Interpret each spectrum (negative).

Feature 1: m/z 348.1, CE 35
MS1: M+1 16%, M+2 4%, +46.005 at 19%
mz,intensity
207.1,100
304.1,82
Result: [M-H]- of C16H19N3O4S; a weak lead is Ampicillin, CC1(C)SC2C(NC(=O)C(N)c3ccccc3)C(=O)N2C1C(=O)O or something close to it. This scan alone may not settle the call. Estimated probability 0.68. tR 21.1 min.
Structure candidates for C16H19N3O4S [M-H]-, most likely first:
  Ampicillin, CC1(C)SC2C(NC(=O)C(N)c3ccccc3)C(=O)N2C1C(=O)O, p=0.68
  Penicillin T, CC1(C)SC2C(NC(=O)Cc3ccc(N)cc3)C(=O)N2C1C(=O)O, p=0.03
  other, p=0.29

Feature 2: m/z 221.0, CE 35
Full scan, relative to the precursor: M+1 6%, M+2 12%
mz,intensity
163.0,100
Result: Best ion formula, uncertain: C8H5Cl2O3-. The selected precursor is its M+2 isotope peak. tR 21.0 min.

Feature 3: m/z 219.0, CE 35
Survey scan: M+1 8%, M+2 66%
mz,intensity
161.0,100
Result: Best ion formula, uncertain: C8H5Cl2O3-. This scan alone may not settle the call. tR 21.1 min.

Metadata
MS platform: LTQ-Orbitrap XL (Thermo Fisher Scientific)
Sample: a blank or control run
Study: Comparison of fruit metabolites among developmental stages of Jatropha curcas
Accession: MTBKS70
